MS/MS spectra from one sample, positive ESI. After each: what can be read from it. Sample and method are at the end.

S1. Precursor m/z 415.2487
mz:81.070; RelativeIntensity:37; assignment:C6H9+
mz:107.086; RelativeIntensity:36; assignment:C8H11+
mz:109.101; RelativeIntensity:36; assignment:C8H13+
mz:145.101; RelativeIntensity:29; assignment:C11H13+
mz:157.101; RelativeIntensity:40; assignment:C12H13+
mz:159.117; RelativeIntensity:28; assignment:C12H15+
mz:375.215; RelativeIntensity:29
mz:397.238; RelativeIntensity:40; assignment:C25H33O4+ (H2O lost)
mz:397.317; RelativeIntensity:41
mz:415.249; RelativeIntensity:100; assignment:C25H35O5+ precursor
Interpretation: Composition C25H35O5+; not identified further. tR 3.9 min.

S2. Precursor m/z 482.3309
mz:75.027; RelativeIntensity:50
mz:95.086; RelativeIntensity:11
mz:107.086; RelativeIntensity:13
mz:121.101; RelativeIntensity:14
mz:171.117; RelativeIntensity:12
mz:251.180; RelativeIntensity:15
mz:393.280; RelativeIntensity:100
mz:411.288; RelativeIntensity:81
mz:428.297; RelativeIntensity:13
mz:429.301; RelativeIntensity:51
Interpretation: Ion formula probably C27H48NO4S+. tR 4.6 min.

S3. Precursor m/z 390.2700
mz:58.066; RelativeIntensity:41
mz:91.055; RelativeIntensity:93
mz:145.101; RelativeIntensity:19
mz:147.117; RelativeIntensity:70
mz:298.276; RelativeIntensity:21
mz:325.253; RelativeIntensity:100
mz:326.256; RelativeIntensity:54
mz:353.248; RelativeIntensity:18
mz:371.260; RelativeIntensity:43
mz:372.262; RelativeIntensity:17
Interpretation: Fragments with one fitting formula: 147.117 C11H15+, 145.101 C11H13+, 91.055 C7H7+, 58.066 C3H8N+. Commonly read as 91.055 (benzyl or tropylium), though other structures fit. Formula: undetermined. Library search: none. tR 5.5 min.

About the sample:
Species: Rattus norvegicus
MS platform: Q Exactive
Preparation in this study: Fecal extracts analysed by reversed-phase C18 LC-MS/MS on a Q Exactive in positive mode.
Run details: setting: chronic disruption of rhythms; material: feces; treatment: control diet
Data set: ONR Primary - Rat - fecal
